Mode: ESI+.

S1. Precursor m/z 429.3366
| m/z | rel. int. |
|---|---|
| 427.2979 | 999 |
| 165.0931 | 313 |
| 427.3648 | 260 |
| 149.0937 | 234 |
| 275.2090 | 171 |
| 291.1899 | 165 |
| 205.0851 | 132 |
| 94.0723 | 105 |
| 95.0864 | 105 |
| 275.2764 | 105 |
Tentative composition C28H45O3+. Some main peaks are unassigned, so the spectrum may be mixed. Observed at 9.1 min.

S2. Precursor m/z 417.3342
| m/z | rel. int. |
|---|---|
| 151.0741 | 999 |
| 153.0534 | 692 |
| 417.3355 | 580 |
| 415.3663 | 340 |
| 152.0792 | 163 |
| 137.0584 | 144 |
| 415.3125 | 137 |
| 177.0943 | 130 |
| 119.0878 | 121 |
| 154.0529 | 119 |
No confident formula. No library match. Observed at 9.2 min.

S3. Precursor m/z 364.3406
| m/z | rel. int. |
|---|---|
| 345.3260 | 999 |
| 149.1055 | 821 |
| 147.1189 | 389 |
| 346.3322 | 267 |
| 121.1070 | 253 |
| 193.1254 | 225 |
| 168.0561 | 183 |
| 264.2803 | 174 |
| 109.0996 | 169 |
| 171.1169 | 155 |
No confident formula. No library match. Observed at 7.1 min.

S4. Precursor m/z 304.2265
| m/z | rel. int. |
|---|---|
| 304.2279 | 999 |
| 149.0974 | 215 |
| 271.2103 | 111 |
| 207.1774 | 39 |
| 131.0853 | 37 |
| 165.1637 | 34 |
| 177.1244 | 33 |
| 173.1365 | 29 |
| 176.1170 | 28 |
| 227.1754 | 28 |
Tentative composition C19H30NO2+. Observed at 4.9 min.

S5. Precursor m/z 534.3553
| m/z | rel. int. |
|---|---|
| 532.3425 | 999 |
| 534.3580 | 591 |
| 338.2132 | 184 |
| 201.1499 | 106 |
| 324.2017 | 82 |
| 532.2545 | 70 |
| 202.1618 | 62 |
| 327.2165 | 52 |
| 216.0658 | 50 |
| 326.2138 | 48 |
Tentative composition C32H49NNaO4+. Another ion of the same compound would help confirm this. Observed at 5.5 min.

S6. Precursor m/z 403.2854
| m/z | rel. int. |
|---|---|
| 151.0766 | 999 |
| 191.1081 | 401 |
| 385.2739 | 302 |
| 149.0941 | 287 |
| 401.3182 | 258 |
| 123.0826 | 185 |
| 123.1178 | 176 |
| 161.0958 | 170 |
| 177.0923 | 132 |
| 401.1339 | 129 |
Tentative composition C25H39O4+. Observed at 6.7 min.

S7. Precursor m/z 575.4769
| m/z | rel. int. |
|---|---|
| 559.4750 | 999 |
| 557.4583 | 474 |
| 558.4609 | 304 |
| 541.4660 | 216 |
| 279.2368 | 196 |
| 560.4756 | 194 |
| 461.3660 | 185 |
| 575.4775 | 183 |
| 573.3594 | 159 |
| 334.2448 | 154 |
No confident formula. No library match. Observed at 8.7 min.

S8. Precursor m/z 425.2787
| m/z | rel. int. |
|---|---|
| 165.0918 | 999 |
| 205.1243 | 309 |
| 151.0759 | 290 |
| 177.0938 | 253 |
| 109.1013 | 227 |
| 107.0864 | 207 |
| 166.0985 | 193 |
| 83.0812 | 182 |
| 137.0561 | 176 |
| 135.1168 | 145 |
Small ions: 135.1168 C10H15+, 109.1013 C8H13+, 107.0864 C8H11+. No confident formula. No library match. Observed at 7.5 min.

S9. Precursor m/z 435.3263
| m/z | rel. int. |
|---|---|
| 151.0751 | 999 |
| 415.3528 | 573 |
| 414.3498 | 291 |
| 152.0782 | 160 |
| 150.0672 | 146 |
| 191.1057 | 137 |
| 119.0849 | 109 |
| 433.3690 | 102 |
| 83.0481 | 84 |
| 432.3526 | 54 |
Tentative composition C30H43O2+. Estimated probability 0.58. Observed at 7.9 min.
Fragment ions: m/z 119.0849 C9H11+; m/z 150.0672 C9H10O2+•; m/z 151.0751 C9H11O2+; m/z 191.1057 C12H15O2+

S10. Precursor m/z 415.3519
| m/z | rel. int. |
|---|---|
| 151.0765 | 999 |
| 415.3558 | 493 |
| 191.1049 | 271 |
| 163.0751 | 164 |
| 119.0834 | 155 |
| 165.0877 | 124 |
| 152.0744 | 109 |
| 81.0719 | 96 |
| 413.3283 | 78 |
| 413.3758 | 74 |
Small ions: 151.0765 C9H11O2+. Ranked ion formulas (unconfirmed): C23H47N2O4+, score 0.14. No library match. Observed at 8.7 min.

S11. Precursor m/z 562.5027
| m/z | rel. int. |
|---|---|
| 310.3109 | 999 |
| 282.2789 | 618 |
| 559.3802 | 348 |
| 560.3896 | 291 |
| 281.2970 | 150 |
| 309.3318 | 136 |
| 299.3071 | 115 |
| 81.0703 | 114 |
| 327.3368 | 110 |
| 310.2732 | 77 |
Small ions: 81.0703 C6H9+. No confident formula. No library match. Observed at 9.3 min.

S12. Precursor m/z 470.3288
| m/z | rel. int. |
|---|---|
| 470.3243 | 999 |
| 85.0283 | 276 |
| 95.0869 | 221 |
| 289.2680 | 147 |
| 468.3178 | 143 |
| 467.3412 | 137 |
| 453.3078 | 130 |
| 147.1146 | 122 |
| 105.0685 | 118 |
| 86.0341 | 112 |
Small ions: 85.0283 C4H5O2+. No confident formula. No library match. Observed at 6.7 min.

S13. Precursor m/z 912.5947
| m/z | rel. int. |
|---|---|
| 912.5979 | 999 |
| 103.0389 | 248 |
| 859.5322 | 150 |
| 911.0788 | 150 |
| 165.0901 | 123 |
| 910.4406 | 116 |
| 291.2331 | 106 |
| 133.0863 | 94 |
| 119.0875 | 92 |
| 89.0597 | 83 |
Small ions: 133.0863 C6H13O3+, 103.0389 C4H7O3+, 89.0597 C4H9O2+. Often a marker: 133.0863 (polyethylene glycol unit), 89.0597 (polyethylene glycol unit); isomers are possible. No confident formula. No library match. Observed at 6.3 min.

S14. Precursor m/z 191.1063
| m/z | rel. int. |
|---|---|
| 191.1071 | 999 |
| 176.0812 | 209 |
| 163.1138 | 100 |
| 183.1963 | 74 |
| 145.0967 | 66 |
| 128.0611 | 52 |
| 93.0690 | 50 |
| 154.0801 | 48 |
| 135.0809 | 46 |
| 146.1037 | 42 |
Ion formula C12H15O2+; adduct and structure open. Possibly formed in the source. Observed at 7.8 min.

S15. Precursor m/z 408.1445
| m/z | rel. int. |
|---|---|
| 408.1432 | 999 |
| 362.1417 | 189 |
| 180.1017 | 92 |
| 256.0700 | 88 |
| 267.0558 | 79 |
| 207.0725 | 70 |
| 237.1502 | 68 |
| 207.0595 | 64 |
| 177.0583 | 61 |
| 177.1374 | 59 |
No confident formula. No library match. Observed at 4.0 min.

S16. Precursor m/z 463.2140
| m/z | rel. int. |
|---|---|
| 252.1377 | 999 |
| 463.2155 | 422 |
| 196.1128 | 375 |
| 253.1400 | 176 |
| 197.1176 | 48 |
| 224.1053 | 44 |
Tentatively desmethyl loperamide, CNC(=O)C(CCN1CCC(O)(c2ccc(Cl)cc2)CC1)(c1ccccc1)c1ccccc1 (C28H31ClN2O2, [M+H]+). This scan alone may not settle the call. Estimated probability 0.56. Observed at 4.4 min.
Chance of each structure for C28H31ClN2O2 [M+H]+: desmethyl loperamide, CNC(=O)C(CCN1CCC(O)(c2ccc(Cl)cc2)CC1)(c1ccccc1)c1ccccc1: 0.56; something else: 0.44
Fragment ions: m/z 196.1128 C14H14N+; m/z 252.1377 C17H18NO+; m/z 463.2155 C28H32ClN2O2+ precursor

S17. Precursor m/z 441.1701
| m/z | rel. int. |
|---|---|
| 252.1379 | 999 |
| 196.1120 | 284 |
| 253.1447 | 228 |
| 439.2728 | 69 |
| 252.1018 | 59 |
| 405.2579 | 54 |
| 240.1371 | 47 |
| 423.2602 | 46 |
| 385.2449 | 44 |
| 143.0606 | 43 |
No confident formula. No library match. Observed at 4.5 min.

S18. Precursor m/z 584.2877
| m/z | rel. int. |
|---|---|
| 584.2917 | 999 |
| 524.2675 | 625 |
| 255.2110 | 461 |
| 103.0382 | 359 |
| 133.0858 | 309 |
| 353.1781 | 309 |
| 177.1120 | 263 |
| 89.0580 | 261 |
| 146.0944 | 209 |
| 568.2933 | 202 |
Losses from the precursor: C2H4O2 to 524.2675. Small ions: 103.0382 C4H7O3+. No confident formula. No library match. Observed at 3.9 min.

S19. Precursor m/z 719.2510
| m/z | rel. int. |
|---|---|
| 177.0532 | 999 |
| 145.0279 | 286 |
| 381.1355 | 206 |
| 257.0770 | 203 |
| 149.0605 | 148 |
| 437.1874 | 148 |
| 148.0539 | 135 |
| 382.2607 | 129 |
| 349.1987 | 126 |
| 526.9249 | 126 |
Tentative composition C33H44NaO16+. Estimated probability 0.90. Observed at 5.2 min.
Fragment ions: m/z 145.0279 C9H5O2+; m/z 149.0605 C9H9O2+; m/z 177.0532 C8H10NaO3+; m/z 349.1987 C18H30NaO5+; m/z 437.1874 C15H33O14+

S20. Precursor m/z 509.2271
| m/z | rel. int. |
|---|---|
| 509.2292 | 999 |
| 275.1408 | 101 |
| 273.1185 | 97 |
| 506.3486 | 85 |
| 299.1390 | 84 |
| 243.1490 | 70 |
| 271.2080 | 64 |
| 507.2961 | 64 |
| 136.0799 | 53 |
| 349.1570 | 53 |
No confident formula. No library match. Observed at 4.6 min.

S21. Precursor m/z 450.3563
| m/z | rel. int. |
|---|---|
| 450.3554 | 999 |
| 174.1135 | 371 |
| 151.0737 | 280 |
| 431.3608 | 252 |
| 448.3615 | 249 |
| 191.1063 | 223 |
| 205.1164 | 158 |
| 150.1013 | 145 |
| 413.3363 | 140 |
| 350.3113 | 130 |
Small ions: 174.1135 C8H16NO3+. No confident formula. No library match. Observed at 6.9 min.

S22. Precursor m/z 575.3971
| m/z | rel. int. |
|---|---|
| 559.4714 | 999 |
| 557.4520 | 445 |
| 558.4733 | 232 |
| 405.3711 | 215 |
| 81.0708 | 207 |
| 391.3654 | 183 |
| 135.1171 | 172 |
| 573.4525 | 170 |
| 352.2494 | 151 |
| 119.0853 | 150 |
Small ions: 135.1171 C10H15+, 119.0853 C9H11+, 81.0708 C6H9+. No confident formula. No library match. Observed at 8.7 min.

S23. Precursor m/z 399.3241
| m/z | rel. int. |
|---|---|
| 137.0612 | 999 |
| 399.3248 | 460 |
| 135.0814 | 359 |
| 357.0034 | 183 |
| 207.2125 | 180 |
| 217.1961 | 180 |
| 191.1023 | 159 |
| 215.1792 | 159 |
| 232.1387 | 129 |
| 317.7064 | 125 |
Tentative composition C22H43N2O4+. This scan alone may not settle the call. Some main peaks are unassigned, so the spectrum may be mixed. Observed at 6.1 min.

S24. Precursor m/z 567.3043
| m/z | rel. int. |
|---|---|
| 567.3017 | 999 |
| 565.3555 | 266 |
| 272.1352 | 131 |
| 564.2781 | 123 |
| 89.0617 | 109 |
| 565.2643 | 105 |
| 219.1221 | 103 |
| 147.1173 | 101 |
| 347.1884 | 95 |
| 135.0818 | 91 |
Small ions: 147.1173 C11H15+. No confident formula. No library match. Observed at 4.1 min.

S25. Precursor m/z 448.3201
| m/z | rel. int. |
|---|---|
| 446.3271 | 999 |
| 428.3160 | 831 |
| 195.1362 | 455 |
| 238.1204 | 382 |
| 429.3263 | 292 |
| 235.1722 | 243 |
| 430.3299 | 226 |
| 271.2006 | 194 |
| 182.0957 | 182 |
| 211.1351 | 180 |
Losses from the precursor: HF to 428.3160. No confident formula. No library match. Observed at 4.3 min.

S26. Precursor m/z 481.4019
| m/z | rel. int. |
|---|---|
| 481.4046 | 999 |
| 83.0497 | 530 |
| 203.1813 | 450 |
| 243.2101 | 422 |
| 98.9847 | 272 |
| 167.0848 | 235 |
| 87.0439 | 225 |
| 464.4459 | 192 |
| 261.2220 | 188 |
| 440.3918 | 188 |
Small ions: 87.0439 C4H7O2+, 83.0497 C5H7O+. No confident formula. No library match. Observed at 8.8 min.

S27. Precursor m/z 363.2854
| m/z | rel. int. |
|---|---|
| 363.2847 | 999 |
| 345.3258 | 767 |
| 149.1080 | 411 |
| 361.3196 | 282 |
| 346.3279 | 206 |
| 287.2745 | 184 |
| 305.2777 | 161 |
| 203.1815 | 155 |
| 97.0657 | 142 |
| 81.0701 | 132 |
Small ions: 97.0657 C6H9O+, 81.0701 C6H9+. No confident formula. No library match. Observed at 7.2 min.

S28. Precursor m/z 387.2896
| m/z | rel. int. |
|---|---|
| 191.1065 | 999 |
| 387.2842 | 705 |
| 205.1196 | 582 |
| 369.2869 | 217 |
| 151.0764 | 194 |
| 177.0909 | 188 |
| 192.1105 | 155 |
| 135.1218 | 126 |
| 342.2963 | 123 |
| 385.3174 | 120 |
Small ions: 151.0764 C9H11O2+. No confident formula. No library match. Observed at 6.8 min.

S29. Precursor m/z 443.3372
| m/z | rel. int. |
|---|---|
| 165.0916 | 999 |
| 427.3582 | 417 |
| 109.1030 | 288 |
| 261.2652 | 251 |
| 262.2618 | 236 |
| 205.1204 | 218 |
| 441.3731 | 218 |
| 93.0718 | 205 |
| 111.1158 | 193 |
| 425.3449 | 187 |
No confident formula. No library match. Observed at 7.8 min.

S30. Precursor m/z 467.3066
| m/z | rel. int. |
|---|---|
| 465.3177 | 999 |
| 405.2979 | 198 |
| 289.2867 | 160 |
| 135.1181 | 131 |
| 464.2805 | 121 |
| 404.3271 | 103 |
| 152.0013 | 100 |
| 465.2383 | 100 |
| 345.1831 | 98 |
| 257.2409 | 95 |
No confident formula. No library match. Observed at 8.0 min.

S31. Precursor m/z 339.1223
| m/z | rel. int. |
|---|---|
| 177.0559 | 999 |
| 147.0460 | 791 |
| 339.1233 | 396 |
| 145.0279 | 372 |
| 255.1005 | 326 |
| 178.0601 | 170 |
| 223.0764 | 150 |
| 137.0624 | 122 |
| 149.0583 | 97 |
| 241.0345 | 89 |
Ion formula C20H19O5+; adduct and structure open. This scan alone may not settle the call. Observed at 4.1 min.

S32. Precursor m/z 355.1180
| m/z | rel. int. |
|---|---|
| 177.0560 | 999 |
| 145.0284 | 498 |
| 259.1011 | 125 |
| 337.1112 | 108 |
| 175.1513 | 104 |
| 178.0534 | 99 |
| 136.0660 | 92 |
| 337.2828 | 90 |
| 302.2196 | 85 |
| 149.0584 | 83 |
Ion C20H19O6+, likely [M+H]+ of C20H18O6; structure open. Observed at 4.5 min.

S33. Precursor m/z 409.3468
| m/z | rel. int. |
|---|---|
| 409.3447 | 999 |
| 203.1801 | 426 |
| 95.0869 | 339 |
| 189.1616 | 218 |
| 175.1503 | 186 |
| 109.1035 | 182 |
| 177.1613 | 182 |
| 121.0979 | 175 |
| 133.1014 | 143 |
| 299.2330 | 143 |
Ion formula C29H45O+; adduct and structure open. Observed at 7.6 min.

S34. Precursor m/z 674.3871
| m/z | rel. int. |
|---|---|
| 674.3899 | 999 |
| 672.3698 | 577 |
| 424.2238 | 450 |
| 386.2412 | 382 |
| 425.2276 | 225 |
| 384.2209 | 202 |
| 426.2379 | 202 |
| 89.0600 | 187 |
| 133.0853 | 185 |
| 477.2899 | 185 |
Small ions: 89.0600 C4H9O2+. Often a marker: 89.0600 (polyethylene glycol unit); isomers are possible. No confident formula. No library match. Observed at 4.0 min.

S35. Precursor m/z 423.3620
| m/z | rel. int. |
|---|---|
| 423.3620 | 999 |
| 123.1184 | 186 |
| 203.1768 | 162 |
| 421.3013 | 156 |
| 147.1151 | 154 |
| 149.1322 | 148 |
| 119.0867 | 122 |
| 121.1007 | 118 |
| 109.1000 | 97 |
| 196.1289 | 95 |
Small ions: 149.1322 C11H17+, 121.1007 C9H13+. No confident formula. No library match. Observed at 7.4 min.

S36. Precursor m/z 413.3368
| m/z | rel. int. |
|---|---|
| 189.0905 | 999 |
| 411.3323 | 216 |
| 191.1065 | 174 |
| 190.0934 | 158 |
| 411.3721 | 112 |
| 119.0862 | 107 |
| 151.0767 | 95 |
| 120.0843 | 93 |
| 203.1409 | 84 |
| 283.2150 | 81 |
Small ions: 119.0862 C9H11+. Ranked ion formulas (unconfirmed): C23H45N2O4+, score 0.14. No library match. Observed at 9.4 min.

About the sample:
Source: Homo sapiens
Instrument: maXis impact HD
Sample: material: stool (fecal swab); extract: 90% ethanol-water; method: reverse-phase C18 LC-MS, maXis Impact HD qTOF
Dataset: American Gut Phase 1 - Metabolomics
Repository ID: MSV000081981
